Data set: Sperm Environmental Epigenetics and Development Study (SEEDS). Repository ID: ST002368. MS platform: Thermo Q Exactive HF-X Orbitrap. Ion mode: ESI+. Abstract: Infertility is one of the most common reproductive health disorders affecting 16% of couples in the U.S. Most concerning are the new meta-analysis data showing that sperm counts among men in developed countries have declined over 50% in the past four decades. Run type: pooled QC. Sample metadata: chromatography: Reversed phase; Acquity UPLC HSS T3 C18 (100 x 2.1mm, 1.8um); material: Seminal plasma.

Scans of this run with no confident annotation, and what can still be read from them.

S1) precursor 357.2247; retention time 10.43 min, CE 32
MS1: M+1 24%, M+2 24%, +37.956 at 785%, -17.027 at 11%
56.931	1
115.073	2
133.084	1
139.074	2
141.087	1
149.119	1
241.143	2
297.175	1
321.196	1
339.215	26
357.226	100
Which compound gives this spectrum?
Losses from the precursor: H2O to 339.215.

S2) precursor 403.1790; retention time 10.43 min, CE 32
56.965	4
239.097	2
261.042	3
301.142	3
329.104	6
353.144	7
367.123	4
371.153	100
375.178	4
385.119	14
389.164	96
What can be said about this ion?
Losses from the precursor: CH4O to 371.153. Tentative formulas, best first: C20H27N4O3S+ (55% of fragment height). The spectrum may be mixed.

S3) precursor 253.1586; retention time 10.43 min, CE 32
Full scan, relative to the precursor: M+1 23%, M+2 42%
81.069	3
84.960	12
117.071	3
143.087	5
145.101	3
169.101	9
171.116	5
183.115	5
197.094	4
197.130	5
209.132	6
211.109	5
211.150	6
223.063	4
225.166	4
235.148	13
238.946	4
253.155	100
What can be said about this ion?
Losses from the precursor: H2O to 235.148. Fragments with one fitting formula: 169.101 C13H13+, 145.101 C11H13+, 117.071 C9H9+, 81.069 C6H9+.

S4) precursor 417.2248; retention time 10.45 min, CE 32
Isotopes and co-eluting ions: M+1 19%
386.122	1
399.215	5	C22H32NaO5+ (loss of H2O)
417.225	100	precursor
Best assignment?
Best ion formula, uncertain: C22H34NaO6+. Estimated probability 0.62.

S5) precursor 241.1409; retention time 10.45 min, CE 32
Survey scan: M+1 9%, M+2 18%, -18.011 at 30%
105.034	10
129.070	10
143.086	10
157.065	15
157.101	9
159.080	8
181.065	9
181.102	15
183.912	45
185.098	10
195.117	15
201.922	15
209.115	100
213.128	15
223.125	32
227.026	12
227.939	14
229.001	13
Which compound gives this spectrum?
Losses from the precursor: CH4O to 209.115.

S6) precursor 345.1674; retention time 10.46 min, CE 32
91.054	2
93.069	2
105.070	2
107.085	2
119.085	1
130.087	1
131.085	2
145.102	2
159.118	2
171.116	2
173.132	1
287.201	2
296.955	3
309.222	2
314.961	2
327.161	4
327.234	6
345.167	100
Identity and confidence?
Best ion formula, uncertain: C18H26NaO5+. The spectrum may be mixed.

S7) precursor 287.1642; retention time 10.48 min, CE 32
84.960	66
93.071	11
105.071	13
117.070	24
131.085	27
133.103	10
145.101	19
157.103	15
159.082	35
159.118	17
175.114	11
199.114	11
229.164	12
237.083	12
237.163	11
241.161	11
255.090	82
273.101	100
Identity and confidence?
Best ion formula, uncertain: C18H23O3+. This spectrum alone may not be enough to confirm it. Some main peaks are unassigned, so the spectrum may be mixed. The spectrum may be mixed.

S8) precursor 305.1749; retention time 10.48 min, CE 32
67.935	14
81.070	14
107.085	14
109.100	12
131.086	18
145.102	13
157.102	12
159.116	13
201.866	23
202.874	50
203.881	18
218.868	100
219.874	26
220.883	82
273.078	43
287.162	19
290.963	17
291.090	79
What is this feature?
Best ion formula, uncertain: C18H25O4+. Some main peaks are unassigned, so the spectrum may be mixed. The spectrum may be mixed.

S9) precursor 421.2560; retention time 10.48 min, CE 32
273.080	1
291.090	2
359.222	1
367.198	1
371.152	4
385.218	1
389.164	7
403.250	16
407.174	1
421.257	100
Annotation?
Best ion formula, uncertain: C22H38NaO6+. This scan alone may not settle the call. The spectrum may be mixed.

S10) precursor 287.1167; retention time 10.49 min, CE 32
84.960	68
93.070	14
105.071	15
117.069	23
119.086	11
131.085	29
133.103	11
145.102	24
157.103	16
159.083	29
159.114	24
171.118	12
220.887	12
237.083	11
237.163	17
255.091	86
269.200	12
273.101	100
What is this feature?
Losses from the precursor: CH4O to 255.091. Fragments with one fitting formula: 131.085 C10H11+, 119.086 C9H11+, 93.070 C7H9+. The spectrum may be mixed.

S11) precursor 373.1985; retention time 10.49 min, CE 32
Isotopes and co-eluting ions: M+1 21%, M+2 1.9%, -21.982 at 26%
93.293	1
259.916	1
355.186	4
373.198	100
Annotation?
Ion formula C20H30NaO5+; adduct and structure open. This scan alone may not settle the call.

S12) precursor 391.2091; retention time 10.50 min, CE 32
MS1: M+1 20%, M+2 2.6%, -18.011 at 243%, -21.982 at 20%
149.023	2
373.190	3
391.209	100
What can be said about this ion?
Best ion formula, uncertain: C20H32NaO6+. This scan alone may not settle the call.

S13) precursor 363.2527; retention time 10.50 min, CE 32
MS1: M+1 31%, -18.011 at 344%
69.070	39	C5H9+
81.070	39	C6H9+
85.065	29	C5H9O+
95.086	37	C7H11+
99.080	32	C6H11O+
111.081	23	C7H11O+
119.086	31	C9H11+
129.070	26	C10H9+
131.086	43	C10H11+
143.086	23	C11H11+
145.102	30	C11H13+
171.118	34	C13H15+ (loss of C9H20O4)
185.133	22	C14H17+ (loss of C8H18O4)
233.155	32
309.223	35
327.230	100
345.241	100
363.254	44	precursor
What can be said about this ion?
Ion formula C22H35O4+; adduct and structure open. Estimated probability 1.00.

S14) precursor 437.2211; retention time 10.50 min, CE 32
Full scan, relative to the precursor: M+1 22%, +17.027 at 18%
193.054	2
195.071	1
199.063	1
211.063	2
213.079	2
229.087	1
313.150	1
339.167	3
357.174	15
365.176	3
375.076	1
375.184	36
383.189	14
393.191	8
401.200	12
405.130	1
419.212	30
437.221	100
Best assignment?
Losses from the precursor: 2 H2O to 401.200, 3 H2O to 383.189.

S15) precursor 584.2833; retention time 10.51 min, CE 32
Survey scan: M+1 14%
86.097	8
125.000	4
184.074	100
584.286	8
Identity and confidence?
Tentative formulas, best first: C25H47NO12P+ (100% of fragment height); C30H43NNaO9+ (100% of fragment height). Under C25H47NO12P+: fragments: 184.074 C5H15NO4P+, 125.000 C2H6O4P+, 86.097 C5H12N+.
